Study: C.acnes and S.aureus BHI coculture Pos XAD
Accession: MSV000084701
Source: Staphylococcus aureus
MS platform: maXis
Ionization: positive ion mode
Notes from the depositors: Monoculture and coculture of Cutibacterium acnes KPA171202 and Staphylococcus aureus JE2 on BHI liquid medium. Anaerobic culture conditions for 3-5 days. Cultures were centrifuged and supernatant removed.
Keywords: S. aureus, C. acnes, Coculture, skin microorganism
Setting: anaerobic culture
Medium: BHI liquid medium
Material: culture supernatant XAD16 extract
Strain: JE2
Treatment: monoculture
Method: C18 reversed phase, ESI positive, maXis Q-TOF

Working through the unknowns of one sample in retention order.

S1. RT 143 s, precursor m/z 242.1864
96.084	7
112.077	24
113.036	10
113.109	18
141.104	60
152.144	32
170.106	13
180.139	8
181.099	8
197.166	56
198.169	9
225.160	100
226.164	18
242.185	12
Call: Ion formula C12H24N3O2+; adduct and structure open. This scan alone may not settle the call.

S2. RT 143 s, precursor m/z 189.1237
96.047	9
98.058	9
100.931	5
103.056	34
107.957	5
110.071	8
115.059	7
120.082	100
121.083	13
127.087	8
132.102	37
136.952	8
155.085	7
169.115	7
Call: Fragments with one fitting formula: 132.102 C6H14NO2+, 127.087 C6H11N2O+.

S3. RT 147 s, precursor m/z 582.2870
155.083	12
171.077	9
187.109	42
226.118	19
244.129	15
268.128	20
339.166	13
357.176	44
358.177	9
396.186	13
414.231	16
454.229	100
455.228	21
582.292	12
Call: C25H40N7O9+; most likely C25H39N7O9 as [M+H]+. No structure assigned.
Possible structures for C25H39N7O9 [M+H]+ (probability): 0.16 CC(N)C(=O)NCC(=O)N1CCCC1C(=O)N1CC(O)CC1C(=O)NCC(=O)N1CCCC1C(=O)NC(C)C(=O)O (in silico) | 0.84 other
Annotated peaks: 187.109 C11H13N3+• | 226.118 C10H16N3O3+ | 357.176 C15H25N4O6+ | 396.186 C17H26N5O6+ loss of C8H14N2O3 | 454.229 C20H32N5O7+ loss of C5H8N2O2 | 582.292 C25H40N7O9+ (precursor)

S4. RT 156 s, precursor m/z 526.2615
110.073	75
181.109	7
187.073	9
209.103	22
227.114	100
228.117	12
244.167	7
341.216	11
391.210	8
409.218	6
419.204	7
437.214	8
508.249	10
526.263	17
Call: [M+H]+ of C22H35N7O8; a weak lead is CC(C)CC(NC(=O)CNC(=O)C(N)CCC(=O)O)C(=O)NC(Cc1cnc[nH]1)C(=O)NC(C)C(=O)O or something close to it.
Possible structures for C22H35N7O8 [M+H]+ (probability): 0.24 CC(C)CC(NC(=O)CNC(=O)C(N)CCC(=O)O)C(=O)NC(Cc1cnc[nH]1)C(=O)NC(C)C(=O)O | 0.03 CCC(C)C(NC(=O)CNC(=O)C(N)CCC(=O)O)C(=O)NC(Cc1cnc[nH]1)C(=O)NC(C)C(=O)O (in silico) | 0.73 other
Annotated peaks: 209.103 C9H13N4O2+ | 227.114 C9H15N4O3+ | 409.218 C18H29N6O5+ loss of C4H7NO3 | 419.204 C19H27N6O5+ loss of C3H9NO3 | 437.214 C19H29N6O6+ loss of C3H7NO2 | 508.249 C22H34N7O7+ loss of H2O | 526.263 C22H36N7O8+ (precursor)

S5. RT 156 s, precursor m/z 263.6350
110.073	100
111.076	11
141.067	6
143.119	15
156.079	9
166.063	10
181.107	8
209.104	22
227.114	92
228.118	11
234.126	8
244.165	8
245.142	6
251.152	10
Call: Not annotated.

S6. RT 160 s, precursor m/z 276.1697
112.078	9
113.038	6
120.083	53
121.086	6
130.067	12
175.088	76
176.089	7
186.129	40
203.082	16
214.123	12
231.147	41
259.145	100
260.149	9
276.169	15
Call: Mass differences fit CH3NO to 231.147. Fragments with one fitting formula: 113.038 C9H5+.

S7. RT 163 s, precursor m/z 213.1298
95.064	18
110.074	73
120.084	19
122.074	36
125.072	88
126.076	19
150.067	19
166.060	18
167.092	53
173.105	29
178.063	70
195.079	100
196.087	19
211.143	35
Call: Unassigned.

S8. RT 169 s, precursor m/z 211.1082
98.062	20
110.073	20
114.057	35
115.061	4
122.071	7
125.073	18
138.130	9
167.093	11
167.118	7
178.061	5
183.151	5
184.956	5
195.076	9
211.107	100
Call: Best ion formula, uncertain: C10H15N2O3+. This scan alone may not settle the call.

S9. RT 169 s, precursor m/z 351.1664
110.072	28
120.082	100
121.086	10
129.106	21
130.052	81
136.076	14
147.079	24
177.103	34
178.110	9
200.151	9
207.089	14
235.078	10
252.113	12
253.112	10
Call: Ion formula C16H23N4O5+; adduct and structure open.

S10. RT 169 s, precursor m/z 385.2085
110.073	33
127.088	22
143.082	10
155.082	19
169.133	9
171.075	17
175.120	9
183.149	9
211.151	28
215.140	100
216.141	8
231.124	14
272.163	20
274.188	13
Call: Best ion formula, uncertain: C17H29N4O6+.
Annotated peaks: 143.082 C6H11N2O2+ | 169.133 C9H17N2O+ | 171.075 C7H11N2O3+ | 183.149 C10H19N2O+ | 215.140 C13H17N3+• | 231.124 C14H17NO2+• | 272.163 C15H20N4O+•

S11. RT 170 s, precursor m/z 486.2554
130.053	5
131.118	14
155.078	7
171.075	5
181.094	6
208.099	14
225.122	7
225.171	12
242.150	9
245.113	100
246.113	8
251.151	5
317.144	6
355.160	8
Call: C21H36N5O8+; most likely C21H35N5O8 as [M+H]+. No structure assigned. This scan alone may not settle the call.
Annotated peaks: 131.118 C6H15N2O+ | 171.075 C7H11N2O3+ | 208.099 C14H12N2+• | 225.122 C11H17N2O3+ | 225.171 C11H21N4O+ | 242.150 C11H20N3O3+ | 245.113 C10H17N2O5+ | 246.113 C14H16NO3+ | 317.144 C12H21N4O6+ loss of C9H15NO2 | 355.160 C15H23N4O6+ loss of C6H13NO2

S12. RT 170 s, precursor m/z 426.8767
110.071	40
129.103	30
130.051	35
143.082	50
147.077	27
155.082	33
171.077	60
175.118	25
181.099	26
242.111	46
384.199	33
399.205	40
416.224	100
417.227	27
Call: Fragments with one fitting formula: 129.103 C6H13N2O+.

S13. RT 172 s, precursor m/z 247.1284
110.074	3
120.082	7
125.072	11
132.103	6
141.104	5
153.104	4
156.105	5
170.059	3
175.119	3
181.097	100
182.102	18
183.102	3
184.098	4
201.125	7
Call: [M+H]+ of C10H18N2O5; a weak lead is aspartylleucine, CC(C)CC(NC(=O)C(N)CC(=O)O)C(=O)O or something close to it. This scan alone may not settle the call.
Annotated peaks: 181.097 C9H13N2O2+ loss of CH6O3

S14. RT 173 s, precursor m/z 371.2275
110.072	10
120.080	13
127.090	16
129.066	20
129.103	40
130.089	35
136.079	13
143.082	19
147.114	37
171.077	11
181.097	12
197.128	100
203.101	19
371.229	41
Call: C17H31N4O5+; most likely C17H30N4O5 as [M+H]+. No structure assigned.
Possible structures for C17H30N4O5 [M+H]+ (probability): 0.11 Pyroglutamylisoleucyllysine, CCC(C)C(NC(=O)C1CCC(=O)N1)C(=O)NC(CCCCN)C(=O)O | 0.11 PyroGlu-Leu-Lys, CC(C)CC(NC(=O)C1CCC(=O)N1)C(=O)NC(CCCCN)C(=O)O | 0.78 other
Annotated peaks: 120.080 C8H10N+ | 129.066 C5H9N2O2+ | 129.103 C6H13N2O+ | 171.077 C7H11N2O3+ | 181.097 C9H13N2O2+ loss of C8H18N2O3 | 197.128 C10H17N2O2+ loss of C7H14N2O3 | 203.101 C8H15N2O4+ loss of C9H16N2O | 371.229 C17H31N4O5+ (precursor)

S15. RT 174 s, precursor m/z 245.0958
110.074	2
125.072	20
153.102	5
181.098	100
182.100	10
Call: [M+H]+ of C10H16N2O3S; a weak lead is Cyclo(L-Pro-OMet), C[S+]([O-])CCC1NC(=O)C2CCCN2C1=O or something close to it. Likely class: Carboxylic acids and derivatives.
Possible structures for C10H16N2O3S [M+H]+ (probability): 0.63 Cyclo(L-Pro-OMet), C[S+]([O-])CCC1NC(=O)C2CCCN2C1=O | 0.37 other
Annotated peaks: 153.102 C8H13N2O+ loss of C2H4O2S | 181.098 C9H13N2O2+ loss of CH4OS
